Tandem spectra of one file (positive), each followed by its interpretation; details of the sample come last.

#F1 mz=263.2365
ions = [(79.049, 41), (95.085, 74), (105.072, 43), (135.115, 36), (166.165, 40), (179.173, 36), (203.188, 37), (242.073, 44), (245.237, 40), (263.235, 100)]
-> Composition C18H31O+; not identified further. A better scan would help confirm this. Much of the strong signal is not assigned to this ion. Elutes at 382 s.

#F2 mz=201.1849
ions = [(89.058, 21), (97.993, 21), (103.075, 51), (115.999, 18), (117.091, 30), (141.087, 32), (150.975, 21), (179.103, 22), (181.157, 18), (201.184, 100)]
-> Ion formula probably C12H25O2+. Elutes at 383 s.

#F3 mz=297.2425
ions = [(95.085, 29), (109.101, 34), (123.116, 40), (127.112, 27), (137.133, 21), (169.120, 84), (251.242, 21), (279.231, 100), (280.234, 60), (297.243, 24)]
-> Composition C18H33O3+; not identified further. Much of the strong signal is not assigned to this ion. Elutes at 388 s.

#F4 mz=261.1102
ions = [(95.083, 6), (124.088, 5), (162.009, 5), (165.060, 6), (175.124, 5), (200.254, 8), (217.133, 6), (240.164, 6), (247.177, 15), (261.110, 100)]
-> Ion formula probably C13H18NaO4+. Another ion of the same compound would help confirm this. Elutes at 388 s.

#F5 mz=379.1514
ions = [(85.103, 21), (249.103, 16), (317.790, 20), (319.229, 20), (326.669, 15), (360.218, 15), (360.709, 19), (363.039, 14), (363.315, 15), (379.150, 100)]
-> Ion formula probably C21H24NaO5+. Another ion of the same compound would help confirm this. Much of the strong signal is not assigned to this ion. Elutes at 394 s.

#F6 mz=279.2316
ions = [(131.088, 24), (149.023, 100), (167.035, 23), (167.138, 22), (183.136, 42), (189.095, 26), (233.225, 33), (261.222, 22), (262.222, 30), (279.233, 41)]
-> Ion formula probably C18H31O2+. Much of the strong signal is not assigned to this ion. Elutes at 396 s.

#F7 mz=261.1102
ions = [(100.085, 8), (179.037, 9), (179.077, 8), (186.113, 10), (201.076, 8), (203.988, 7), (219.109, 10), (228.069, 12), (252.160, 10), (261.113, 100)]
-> Ion formula probably C13H18NaO4+. Another ion of the same compound would help confirm this. Elutes at 397 s.

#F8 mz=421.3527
ions = [(89.059, 40), (90.062, 21), (99.113, 19), (133.085, 53), (134.087, 15), (155.102, 15), (160.104, 14), (221.138, 40), (239.148, 100, "C10H23O6+ (loss of C13H26)"), (421.352, 81, "C23H49O6+ (precursor)")]
-> Ion C23H49O6+, likely [M+H]+ of C23H48O6; structure open. Confidence 0.79. Elutes at 417 s.
Structure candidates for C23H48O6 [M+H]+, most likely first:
2-[2-[2-[2-(2-tridecoxyethoxy)ethoxy]ethoxy]ethoxy]ethanol, CCCCCCCCCCCCCOCCOCCOCCOCCOCCO 0.38
CCCCCCCOCCOCCOCCOCCOCCOCCCCCC 0.06
CCCCCCCC(CCCCC)OCCOCCOCCOCCOCCO 0.03
CCCCCCCCOCCOCCOCCOCCOCCOCCCCC 0.03
CCC(CCCCCCOCCOCCOCCOCCOCCO)CC(C)C 0.03
other 0.47

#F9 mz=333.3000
ions = [(85.100, 10, "C6H13+"), (99.118, 12, "C7H15+"), (105.035, 15), (113.135, 15), (149.059, 39), (150.068, 13), (151.096, 100, "C6H15O4+ (loss of C13H26)"), (195.130, 16), (310.709, 11), (333.296, 16)]
-> Ion C19H41O4+, likely [M+H]+ of C19H40O4; structure open. Likely class: Organooxygen compounds. Confidence 0.79. Elutes at 417 s.
Structure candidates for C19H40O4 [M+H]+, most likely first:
2-[2-(2-tridecoxyethoxy)ethoxy]ethanol, CCCCCCCCCCCCCOCCOCCOCCO 0.38
2-[2-(2-tridecan-6-yloxyethoxy)ethoxy]ethanol, CCCCCCCC(CCCCC)OCCOCCOCCO 0.03
2-[2-[2-(2-pentyloctoxy)ethoxy]ethoxy]ethanol, CCCCCCC(CCCCC)COCCOCCOCCO 0.03
2-[2-(2-tridecan-5-yloxyethoxy)ethoxy]ethanol, CCCCCCCCC(CCCC)OCCOCCOCCO 0.03
other 0.53

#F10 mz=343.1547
ions = [(98.974, 6), (104.868, 9), (105.033, 19, "C7H5O+"), (163.075, 100, "C10H11O2+ (loss of C10H12O3)"), (164.078, 15), (233.076, 9), (272.157, 6), (324.205, 7), (341.258, 9), (341.344, 6)]
-> Likely Di(propylene glycol) dibenzoate, CC(COCC(C)OC(=O)c1ccccc1)OC(=O)c1ccccc1 or a close isomer (C20H22O5, [M+H]+). Confidence 0.74. Elutes at 424 s.
Structure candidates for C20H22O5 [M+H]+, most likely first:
Di(propylene glycol) dibenzoate, CC(COCC(C)OC(=O)c1ccccc1)OC(=O)c1ccccc1 0.43
2-(2-benzoyloxypropoxy)propyl benzoate, CC(COC(=O)c1ccccc1)OCC(C)OC(=O)c1ccccc1 0.06
3-(3-benzoyloxypropoxy)propyl benzoate, O=C(OCCCOCCCOC(=O)c1ccccc1)c1ccccc1 0.05
other 0.46

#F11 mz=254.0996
ions = [(87.048, 10), (163.075, 18, "C10H11O2+ (loss of H6NNaO3)"), (172.097, 100, "C8H14NO3+ (loss of C2H3NaO2)"), (173.100, 18), (187.118, 10), (195.080, 10), (218.169, 13), (247.775, 12), (252.172, 12), (254.101, 45, "C10H17NNaO5+ (precursor)")]
-> Ion C10H17NNaO5+, likely [M+Na]+ of C10H17NO5; structure open. Likely class: Carboxylic acids and derivatives. A better scan would help confirm this. Confidence 0.77. Elutes at 425 s.
Structure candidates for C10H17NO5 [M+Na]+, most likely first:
2-[acetyl(2-acetyloxyethyl)amino]ethyl acetate, CC(=O)OCCN(CCOC(C)=O)C(C)=O 0.34
(2-acetamido-3-acetyloxybutyl) acetate, CC(=O)NC(COC(C)=O)C(C)OC(C)=O 0.03
other 0.63

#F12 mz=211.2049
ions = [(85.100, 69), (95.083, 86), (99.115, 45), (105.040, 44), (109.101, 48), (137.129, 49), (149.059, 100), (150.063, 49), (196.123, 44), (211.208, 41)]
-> Low-mass fragments fit 99.115 C7H15+, 85.100 C6H13+. Elutes at 425 s.

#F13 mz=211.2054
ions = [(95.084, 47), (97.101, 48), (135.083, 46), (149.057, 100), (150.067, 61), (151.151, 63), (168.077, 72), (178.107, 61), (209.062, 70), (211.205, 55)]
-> Composition C14H27O+; not identified further. A better scan would help confirm this. Much of the strong signal is not assigned to this ion. Elutes at 428 s.

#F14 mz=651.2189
ions = [(317.712, 6), (336.932, 6), (337.104, 100), (338.107, 15), (365.134, 14, "C20H22NaO5+"), (647.329, 11), (648.332, 10), (648.405, 6), (648.425, 6), (649.421, 6)]
-> Ion formula probably C36H36NaO10+. Another ion of the same compound would help confirm this. Confidence 0.64. Elutes at 428 s.

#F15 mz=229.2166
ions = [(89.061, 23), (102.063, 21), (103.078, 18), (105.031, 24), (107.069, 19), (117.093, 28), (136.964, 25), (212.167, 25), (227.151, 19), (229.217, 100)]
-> Ion formula probably C14H29O2+. Much of the strong signal is not assigned to this ion. Elutes at 429 s.

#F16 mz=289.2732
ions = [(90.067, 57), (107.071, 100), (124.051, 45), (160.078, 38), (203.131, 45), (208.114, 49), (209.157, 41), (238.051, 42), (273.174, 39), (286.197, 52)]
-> Ion formula probably C17H37O3+. A better scan would help confirm this. Much of the strong signal is not assigned to this ion. Elutes at 431 s.

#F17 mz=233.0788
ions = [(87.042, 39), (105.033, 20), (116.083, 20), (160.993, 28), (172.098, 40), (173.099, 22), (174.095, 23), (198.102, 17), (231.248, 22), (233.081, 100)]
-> Ion formula probably C11H14NaO4+. The call may need more than this one scan. Elutes at 435 s.

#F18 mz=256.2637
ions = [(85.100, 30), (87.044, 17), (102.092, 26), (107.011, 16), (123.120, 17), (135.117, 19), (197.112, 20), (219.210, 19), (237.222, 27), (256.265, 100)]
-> Ion formula probably C16H34NO+. Much of the strong signal is not assigned to this ion. Elutes at 438 s.

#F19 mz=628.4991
ions = [(89.061, 32, "C4H9O2+"), (109.101, 6, "C8H13+"), (127.152, 10), (133.085, 42, "C6H13O3+"), (177.114, 13), (498.363, 7, "C24H52NO9+ (loss of C8H18O)"), (611.468, 33, "C32H67O10+ (loss of NH3)"), (612.479, 14), (613.485, 7), (628.499, 100, "C32H70NO10+ (precursor)")]
-> Ion formula probably C32H70NO10+. Confidence 0.55. Elutes at 449 s.

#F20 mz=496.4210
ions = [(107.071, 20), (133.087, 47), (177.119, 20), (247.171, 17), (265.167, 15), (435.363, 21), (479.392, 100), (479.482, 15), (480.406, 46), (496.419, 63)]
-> Ion formula probably C26H58NO7+. A better scan would help confirm this. Elutes at 449 s.

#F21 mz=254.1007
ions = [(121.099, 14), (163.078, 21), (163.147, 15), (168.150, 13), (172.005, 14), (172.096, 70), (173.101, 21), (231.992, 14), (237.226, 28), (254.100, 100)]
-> Composition C10H17NNaO5+; not identified further. A better scan would help confirm this. Elutes at 451 s.

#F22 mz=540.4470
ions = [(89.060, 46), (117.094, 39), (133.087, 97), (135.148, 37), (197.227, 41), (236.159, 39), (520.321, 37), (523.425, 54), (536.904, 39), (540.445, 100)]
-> Ion formula probably C28H62NO8+. A better scan would help confirm this. Much of the strong signal is not assigned to this ion. Elutes at 453 s.

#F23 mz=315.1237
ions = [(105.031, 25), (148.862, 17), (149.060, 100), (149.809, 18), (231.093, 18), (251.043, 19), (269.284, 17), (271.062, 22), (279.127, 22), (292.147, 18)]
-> [M+H]+ of C18H18O5, probably Diethylene glycol dibenzoate, O=C(OCCOCCOC(=O)c1ccccc1)c1ccccc1. Much of the strong signal is not assigned to this ion. Elutes at 455 s.

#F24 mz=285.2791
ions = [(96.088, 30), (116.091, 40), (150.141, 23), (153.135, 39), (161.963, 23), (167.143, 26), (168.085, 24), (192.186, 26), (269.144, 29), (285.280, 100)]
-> Ion formula probably C18H37O2+. A better scan would help confirm this. Much of the strong signal is not assigned to this ion. Elutes at 457 s.

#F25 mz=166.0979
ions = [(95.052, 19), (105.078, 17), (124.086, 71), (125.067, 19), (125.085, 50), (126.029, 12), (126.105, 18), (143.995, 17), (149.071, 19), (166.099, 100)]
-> Composition C8H12N3O+; not identified further. A better scan would help confirm this. Elutes at 458 s.

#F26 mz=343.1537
ions = [(105.034, 48, "C7H5O+"), (105.070, 11, "C8H9+"), (123.083, 11), (133.083, 10), (163.075, 100, "C10H11O2+ (loss of C10H12O3)"), (164.079, 17), (271.167, 13, "C18H23O2+ (loss of C2O3)"), (301.147, 10), (325.280, 10), (327.283, 12)]
-> Likely Di(propylene glycol) dibenzoate, CC(COCC(C)OC(=O)c1ccccc1)OC(=O)c1ccccc1 or a close isomer (C20H22O5, [M+H]+). Likely class: Benzene and substituted derivatives. Confidence 0.74. Elutes at 459 s.
Structure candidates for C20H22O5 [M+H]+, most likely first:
Di(propylene glycol) dibenzoate, CC(COCC(C)OC(=O)c1ccccc1)OC(=O)c1ccccc1 0.43
3-(3-benzoyloxypropoxy)propyl benzoate, O=C(OCCCOCCCOC(=O)c1ccccc1)c1ccccc1 0.10
2-(2-benzoyloxypropoxy)propyl benzoate, CC(COC(=O)c1ccccc1)OCC(C)OC(=O)c1ccccc1 0.08
other 0.39

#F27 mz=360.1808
ions = [(85.065, 8, "C5H9O+"), (105.032, 24), (123.114, 10), (155.107, 9, "C9H15O2+"), (159.011, 8), (163.075, 100, "C10H11O2+ (loss of C10H15NO3)"), (164.080, 11), (261.109, 12), (292.971, 9), (325.198, 9)]
-> Ion formula probably C20H26NO5+. Confidence 0.85. Elutes at 461 s.

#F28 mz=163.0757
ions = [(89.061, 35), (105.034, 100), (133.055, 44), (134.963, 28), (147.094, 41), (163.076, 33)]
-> Ion formula probably C10H11O2+. Possibly formed in the source. Elutes at 462 s.

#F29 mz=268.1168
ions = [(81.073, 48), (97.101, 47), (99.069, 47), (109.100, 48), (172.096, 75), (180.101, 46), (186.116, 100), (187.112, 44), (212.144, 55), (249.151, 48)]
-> Low-mass fragments fit 97.101 C7H13+. Elutes at 462 s.

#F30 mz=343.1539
ions = [(105.035, 29, "C7H5O+"), (163.076, 100, "C10H11O2+ (loss of C10H12O3)"), (164.077, 29), (165.090, 11, "C10H13O2+ (loss of C10H10O3)"), (172.096, 14), (253.174, 12), (306.167, 14), (311.158, 14), (329.154, 11), (341.264, 11)]
-> Tentatively Di(propylene glycol) dibenzoate, CC(COCC(C)OC(=O)c1ccccc1)OC(=O)c1ccccc1 (C20H22O5, [M+H]+). Confidence 0.63. Elutes at 463 s.
Structure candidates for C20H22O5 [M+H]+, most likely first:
Di(propylene glycol) dibenzoate, CC(COCC(C)OC(=O)c1ccccc1)OC(=O)c1ccccc1 0.63
2-(2-benzoyloxypropoxy)propyl benzoate, CC(COC(=O)c1ccccc1)OCC(C)OC(=O)c1ccccc1 0.08
3-(3-benzoyloxypropoxy)propyl benzoate, O=C(OCCCOCCCOC(=O)c1ccccc1)c1ccccc1 0.06
other 0.23

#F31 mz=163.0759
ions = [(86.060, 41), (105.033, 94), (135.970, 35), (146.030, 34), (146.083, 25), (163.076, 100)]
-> Ion formula probably C10H11O2+. A better scan would help confirm this. Elutes at 463 s.

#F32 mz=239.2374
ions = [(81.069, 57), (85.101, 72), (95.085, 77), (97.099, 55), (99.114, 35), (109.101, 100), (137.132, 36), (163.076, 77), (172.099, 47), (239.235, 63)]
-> Ion formula probably C16H31O+. Elutes at 464 s.

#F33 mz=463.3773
ions = [(161.134, 17), (187.143, 14), (193.126, 18), (399.361, 20, "C28H47O+ (loss of CH2O2 + H2O)"), (409.348, 23, "C29H45O+ (loss of 3 H2O)"), (422.841, 16), (427.359, 64, "C29H47O2+ (loss of 2 H2O)"), (445.369, 100, "C29H49O3+ (loss of H2O)"), (446.369, 15), (461.333, 15)]
-> Ion formula probably C29H51O4+. Confidence 0.57. Elutes at 464 s.

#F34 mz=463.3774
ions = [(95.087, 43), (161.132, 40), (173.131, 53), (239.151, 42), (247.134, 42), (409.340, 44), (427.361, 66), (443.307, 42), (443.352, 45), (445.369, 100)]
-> Ion formula probably C29H51O4+. Much of the strong signal is not assigned to this ion. Elutes at 466 s.

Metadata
Source: Homo sapiens
Instrument: maXis (Bruker Daltonics maXis series)
Preparation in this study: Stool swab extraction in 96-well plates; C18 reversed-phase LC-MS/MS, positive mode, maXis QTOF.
Material: human stool
Dataset: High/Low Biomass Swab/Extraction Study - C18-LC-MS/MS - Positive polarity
Tags: HighBiomass, LowBiomass
